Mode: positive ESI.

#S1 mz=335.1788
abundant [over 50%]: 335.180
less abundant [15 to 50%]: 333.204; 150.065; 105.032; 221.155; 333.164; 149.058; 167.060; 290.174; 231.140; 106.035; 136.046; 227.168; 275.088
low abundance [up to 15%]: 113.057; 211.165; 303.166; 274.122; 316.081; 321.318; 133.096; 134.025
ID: Best ion formula, uncertain: C17H28NaO5+. This ion alone may not settle the call. RT 226 s.

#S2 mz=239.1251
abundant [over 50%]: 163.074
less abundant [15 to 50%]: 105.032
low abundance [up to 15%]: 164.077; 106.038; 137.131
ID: Best ion formula, uncertain: C13H19O4+. This scan alone may not settle the call. RT 233 s.
Chance of each structure for C13H18O4 [M+H]+: 19% 1-(2-hydroxypropoxy)propan-2-yl benzoate, CC(O)COCC(C)OC(=O)c1ccccc1 | 7% 3-(3-hydroxypropoxy)propyl benzoate, O=C(OCCCOCCCO)c1ccccc1 | 3% 2-(2-hydroxypropoxy)propyl benzoate, CC(O)COC(C)COC(=O)c1ccccc1 | 3% 1-(1-hydroxypropan-2-yloxy)propan-2-yl benzoate, CC(CO)OCC(C)OC(=O)c1ccccc1 | 68% other
Peak assignments: 105.032 C7H5O+ | 137.131 C10H17+ | 163.074 C10H11O2+ loss of C3H8O2

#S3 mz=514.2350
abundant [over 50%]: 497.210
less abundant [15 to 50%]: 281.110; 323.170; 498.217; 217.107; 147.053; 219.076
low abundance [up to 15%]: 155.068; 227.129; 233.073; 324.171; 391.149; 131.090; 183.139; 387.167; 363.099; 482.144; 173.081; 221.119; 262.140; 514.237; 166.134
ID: Best ion formula, uncertain: C23H36N3O10+. This scan alone may not settle the call. RT 235 s.
Peak assignments: 147.053 C8H7N2O+ | 166.134 C9H16N3+ | 173.081 C8H13O4+ | 217.107 C10H17O5+ | 219.076 C11H11N2O3+ | 233.073 C8H13N2O6+ | 281.110 C13H17N2O5+ | 363.099 C13H19N2O10+ | 497.210 C23H33N2O10+ loss of NH3 | 514.237 C23H36N3O10+ (precursor)

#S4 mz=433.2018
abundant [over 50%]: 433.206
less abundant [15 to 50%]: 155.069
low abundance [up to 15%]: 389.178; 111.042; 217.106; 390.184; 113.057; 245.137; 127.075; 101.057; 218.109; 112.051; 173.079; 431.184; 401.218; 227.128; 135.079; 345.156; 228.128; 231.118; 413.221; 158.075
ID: Tentatively 1,4,7,14,17,20-hexaoxacyclohexacosane-8,13,21,26-tetrone, O=C1CCCCC(=O)OCCOCCOC(=O)CCCCC(=O)OCCOCCO1 (C20H32O10, [M+H]+). Class: Carboxylic acids and derivatives. This scan alone may not settle the call. RT 239 s.
Chance of each structure for C20H32O10 [M+H]+: 61% 1,4,7,14,17,20-hexaoxacyclohexacosane-8,13,21,26-tetrone, O=C1CCCCC(=O)OCCOCCOC(=O)CCCCC(=O)OCCOCCO1 | 39% other
Peak assignments: 101.057 C5H9O2+ | 111.042 C6H7O2+ | 127.075 C7H11O2+ | 135.079 C9H11O+ | 155.069 C8H11O3+ | 173.079 C8H13O4+ | 217.106 C10H17O5+ | 227.128 C12H19O4+ | 231.118 C18H15+ | 245.137 C12H21O5+ | 345.156 C16H25O8+ loss of C4H8O2 | 389.178 C18H29O9+ loss of C2H4O | 433.206 C20H33O10+ (precursor)

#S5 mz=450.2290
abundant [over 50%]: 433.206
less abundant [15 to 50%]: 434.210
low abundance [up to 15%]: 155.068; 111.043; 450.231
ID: Tentatively 1,4,7,14,17,20-hexaoxacyclohexacosane-8,13,21,26-tetrone, O=C1CCCCC(=O)OCCOCCOC(=O)CCCCC(=O)OCCOCCO1 (C20H32O10, [M+NH4]+). Class: Carboxylic acids and derivatives. RT 239 s.
Chance of each structure for C20H32O10 [M+NH4]+: 53% 1,4,7,14,17,20-hexaoxacyclohexacosane-8,13,21,26-tetrone, O=C1CCCCC(=O)OCCOCCOC(=O)CCCCC(=O)OCCOCCO1 | 9% C1COC2COC3C(COC23)OCCOCCOC2COC3C(COC23)OCCO1 | 38% other
Peak assignments: 111.043 C6H7O2+ | 155.068 C8H11O3+ | 433.206 C20H33O10+ loss of NH3 | 450.231 C20H36NO10+ (precursor)

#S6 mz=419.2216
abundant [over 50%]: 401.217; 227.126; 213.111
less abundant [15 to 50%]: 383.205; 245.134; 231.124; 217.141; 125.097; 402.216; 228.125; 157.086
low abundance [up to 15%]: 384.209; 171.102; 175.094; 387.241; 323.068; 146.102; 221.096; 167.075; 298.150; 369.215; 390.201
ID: Best ion formula, uncertain: C20H35O9+. RT 243 s.
Peak assignments: 125.097 C8H13O+ | 157.086 C8H13O3+ | 171.102 C9H15O3+ | 175.094 C8H15O4+ | 213.111 C11H17O4+ | 217.141 C11H21O4+ | 221.096 C16H13O+ | 227.126 C12H19O4+ | 231.124 C11H19O5+ | 245.134 C12H21O5+ | 383.205 C20H31O7+ loss of 2 H2O | 401.217 C20H33O8+ loss of H2O

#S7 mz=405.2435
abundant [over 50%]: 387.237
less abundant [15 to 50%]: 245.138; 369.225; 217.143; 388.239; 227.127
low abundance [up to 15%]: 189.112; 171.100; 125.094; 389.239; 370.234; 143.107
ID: Best ion formula, uncertain: C20H37O8+. RT 247 s.
Peak assignments: 125.094 C8H13O+ | 143.107 C8H15O2+ | 171.100 C9H15O3+ | 189.112 C9H17O4+ | 217.143 C11H21O4+ | 227.127 C12H19O4+ | 245.138 C12H21O5+ | 369.225 C20H33O6+ loss of 2 H2O | 387.237 C20H35O7+ loss of H2O

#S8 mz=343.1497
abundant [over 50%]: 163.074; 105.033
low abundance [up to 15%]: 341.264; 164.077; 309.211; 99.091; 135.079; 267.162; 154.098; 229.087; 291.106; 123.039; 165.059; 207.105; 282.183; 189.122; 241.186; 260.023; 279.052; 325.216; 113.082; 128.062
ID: [M+H]+ of C20H22O5; a weak lead is Di(propylene glycol) dibenzoate, CC(COCC(C)OC(=O)c1ccccc1)OC(=O)c1ccccc1 or something close to it. This scan alone may not settle the call. RT 250 s.
Chance of each structure for C20H22O5 [M+H]+: 33% Di(propylene glycol) dibenzoate, CC(COCC(C)OC(=O)c1ccccc1)OC(=O)c1ccccc1 | 21% 2-(2-benzoyloxypropoxy)propyl benzoate, CC(COC(=O)c1ccccc1)OCC(C)OC(=O)c1ccccc1 | 7% 3-(3-benzoyloxypropoxy)propyl benzoate, O=C(OCCCOCCCOC(=O)c1ccccc1)c1ccccc1 | 39% other
Peak assignments: 105.033 C7H5O+ | 135.079 C9H11O+ | 163.074 C10H11O2+ | 229.087 C14H13O3+

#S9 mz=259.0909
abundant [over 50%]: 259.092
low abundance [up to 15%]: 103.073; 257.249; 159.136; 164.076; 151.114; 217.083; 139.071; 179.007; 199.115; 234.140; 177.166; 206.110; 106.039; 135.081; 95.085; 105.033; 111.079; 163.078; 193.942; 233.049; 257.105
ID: Best ion formula, uncertain: C13H16NaO4+. This ion alone may not settle the call. RT 252 s.

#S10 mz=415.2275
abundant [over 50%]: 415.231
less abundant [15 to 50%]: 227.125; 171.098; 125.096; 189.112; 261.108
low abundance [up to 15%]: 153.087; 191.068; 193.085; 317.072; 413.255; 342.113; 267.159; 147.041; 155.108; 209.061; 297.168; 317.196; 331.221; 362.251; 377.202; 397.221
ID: Best ion formula, uncertain: C21H35O8+. Possibly formed in the source. RT 254 s.

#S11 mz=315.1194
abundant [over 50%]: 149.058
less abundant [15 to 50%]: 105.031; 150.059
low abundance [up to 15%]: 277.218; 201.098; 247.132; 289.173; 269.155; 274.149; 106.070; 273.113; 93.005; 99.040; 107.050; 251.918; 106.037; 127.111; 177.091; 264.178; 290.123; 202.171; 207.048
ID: [M+H]+ of C18H18O5; a weak lead is Diethylene glycol dibenzoate, O=C(OCCOCCOC(=O)c1ccccc1)c1ccccc1 or something close to it. This scan alone may not settle the call. RT 259 s.
Chance of each structure for C18H18O5 [M+H]+: 31% Diethylene glycol dibenzoate, O=C(OCCOCCOC(=O)c1ccccc1)c1ccccc1 | 69% other
Peak assignments: 107.050 C7H7O+ | 149.058 C9H9O2+ | 177.091 C11H13O2+ | 273.113 C16H17O4+ loss of C2H2O

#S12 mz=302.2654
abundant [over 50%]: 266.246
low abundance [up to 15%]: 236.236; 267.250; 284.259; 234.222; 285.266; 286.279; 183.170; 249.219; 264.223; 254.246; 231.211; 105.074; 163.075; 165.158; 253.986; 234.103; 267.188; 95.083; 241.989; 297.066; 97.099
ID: Best ion formula, uncertain: C17H36NO3+. This scan alone may not settle the call. RT 266 s.
Peak assignments: 231.211 C17H27+ loss of H9NO3 | 234.222 C16H28N+ loss of CH8O3 | 236.236 C16H30N+ loss of CH6O3 | 249.219 C17H29O+ loss of 2 H2O + NH3 | 254.246 C16H32NO+ loss of CH4O2 | 266.246 C17H32NO+ loss of 2 H2O | 284.259 C17H34NO2+ loss of H2O

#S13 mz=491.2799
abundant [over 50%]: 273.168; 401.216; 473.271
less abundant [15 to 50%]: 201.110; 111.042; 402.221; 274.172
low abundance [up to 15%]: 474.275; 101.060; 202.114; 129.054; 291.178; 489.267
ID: Tentatively O=C(CCCCC(=O)OCCCCOC(=O)CCCCC(=O)OCCCCO)OCCCCO (C24H42O10, [M+H]+). Class: Carboxylic acids and derivatives. RT 279 s.
Chance of each structure for C24H42O10 [M+H]+: 62% O=C(CCCCC(=O)OCCCCOC(=O)CCCCC(=O)OCCCCO)OCCCCO | 38% other
Peak assignments: 101.060 C5H9O2+ | 111.042 C6H7O2+ | 129.054 C6H9O3+ | 201.110 C10H17O4+ | 273.168 C14H25O5+ | 291.178 C14H27O6+ | 401.216 C20H33O8+ loss of C4H10O2 | 473.271 C24H41O9+ loss of H2O

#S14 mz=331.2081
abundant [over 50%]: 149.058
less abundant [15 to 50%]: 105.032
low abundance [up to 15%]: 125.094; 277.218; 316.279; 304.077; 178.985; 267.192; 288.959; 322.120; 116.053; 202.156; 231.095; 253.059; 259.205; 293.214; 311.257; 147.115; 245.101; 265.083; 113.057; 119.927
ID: Best ion formula, uncertain: C17H31O6+. This scan alone may not settle the call. RT 281 s.
Peak assignments: 105.032 C7H5O+ | 125.094 C8H13O+ | 147.115 C11H15+ | 149.058 C9H9O2+ | 245.101 C11H17O6+ loss of C6H14 | 267.192 C16H27O3+ loss of CH2O2 + H2O

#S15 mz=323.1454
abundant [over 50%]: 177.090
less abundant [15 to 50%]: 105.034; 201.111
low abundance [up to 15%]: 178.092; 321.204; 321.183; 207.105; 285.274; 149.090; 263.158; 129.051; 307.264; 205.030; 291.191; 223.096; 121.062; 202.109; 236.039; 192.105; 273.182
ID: Likely formula C17H22O6 ([M+H]+, ion C17H23O6+). This scan alone may not settle the call. RT 284 s.
Peak assignments: 105.034 C7H5O+ | 177.090 C11H13O2+ | 201.111 C10H17O4+ | 223.096 C12H15O4+

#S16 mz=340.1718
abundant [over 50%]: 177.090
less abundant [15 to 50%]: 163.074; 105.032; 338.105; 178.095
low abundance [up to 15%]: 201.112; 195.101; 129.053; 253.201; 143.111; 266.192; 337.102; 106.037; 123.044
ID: Likely formula C17H22O6 ([M+NH4]+, ion C17H26NO6+). RT 284 s.
Peak assignments: 105.032 C7H5O+ | 123.044 C7H7O2+ | 129.053 C6H9O3+ | 163.074 C10H11O2+ | 177.090 C11H13O2+ | 195.101 C11H15O3+ | 201.112 C10H17O4+

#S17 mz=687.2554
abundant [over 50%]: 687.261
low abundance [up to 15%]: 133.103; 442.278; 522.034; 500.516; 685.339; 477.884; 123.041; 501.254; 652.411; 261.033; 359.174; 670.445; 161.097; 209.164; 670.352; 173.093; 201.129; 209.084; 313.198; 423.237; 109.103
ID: Best ion formula, uncertain: C30H48KO15+. This ion alone may not settle the call. RT 287 s.

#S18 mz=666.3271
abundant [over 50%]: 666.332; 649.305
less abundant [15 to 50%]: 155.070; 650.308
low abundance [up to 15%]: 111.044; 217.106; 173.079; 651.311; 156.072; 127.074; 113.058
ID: Best ion formula, uncertain: C30H52NO15+. This scan alone may not settle the call. RT 288 s.
Chance of each structure for C30H48O15 [M+NH4]+: 13% O=C1CCCCC(=O)OCCOCCOC(=O)CCCCC(=O)OCCOCCOC(=O)CCCCC(=O)OCCOCCO1 (in silico) | 87% other
Peak assignments: 111.044 C6H7O2+ | 113.058 C6H9O2+ | 127.074 C7H11O2+ | 155.070 C8H11O3+ | 173.079 C8H13O4+ | 217.106 C10H17O5+ | 649.305 C30H49O15+ loss of NH3 | 666.332 C30H52NO15+ (precursor)

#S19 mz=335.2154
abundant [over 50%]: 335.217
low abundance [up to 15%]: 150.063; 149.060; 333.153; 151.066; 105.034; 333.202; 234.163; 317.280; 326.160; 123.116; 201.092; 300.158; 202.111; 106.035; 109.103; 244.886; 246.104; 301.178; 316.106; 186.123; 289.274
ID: Best ion formula, uncertain: C18H32NaO4+. This ion alone may not settle the call. RT 289 s.

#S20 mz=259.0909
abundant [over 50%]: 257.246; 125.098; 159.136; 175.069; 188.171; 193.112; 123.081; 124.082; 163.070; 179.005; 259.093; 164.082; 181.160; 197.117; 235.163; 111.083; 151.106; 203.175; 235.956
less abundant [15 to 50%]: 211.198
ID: Composition C13H16NaO4+; not identified further. This ion alone may not settle the call. Some main peaks are unassigned, so the spectrum may be mixed. RT 296 s.

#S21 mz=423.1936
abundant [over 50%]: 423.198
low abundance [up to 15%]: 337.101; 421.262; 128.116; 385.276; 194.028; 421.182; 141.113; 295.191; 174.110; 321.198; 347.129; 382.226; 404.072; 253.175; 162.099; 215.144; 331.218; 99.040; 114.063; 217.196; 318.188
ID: Best ion formula, uncertain: C20H32NaO8+. This ion alone may not settle the call. RT 299 s.

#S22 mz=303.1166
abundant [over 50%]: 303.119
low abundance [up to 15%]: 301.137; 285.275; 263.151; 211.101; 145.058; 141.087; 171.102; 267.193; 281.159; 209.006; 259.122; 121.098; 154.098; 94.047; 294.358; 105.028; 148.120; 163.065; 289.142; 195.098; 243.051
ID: Best ion formula, uncertain: C15H20NaO5+. This ion alone may not settle the call. RT 300 s.

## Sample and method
Sample origin: Homo sapiens
MS platform: maXis
Study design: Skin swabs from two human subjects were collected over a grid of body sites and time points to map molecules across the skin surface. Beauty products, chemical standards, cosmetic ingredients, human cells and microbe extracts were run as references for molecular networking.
Sample: material: skin swab
Dataset: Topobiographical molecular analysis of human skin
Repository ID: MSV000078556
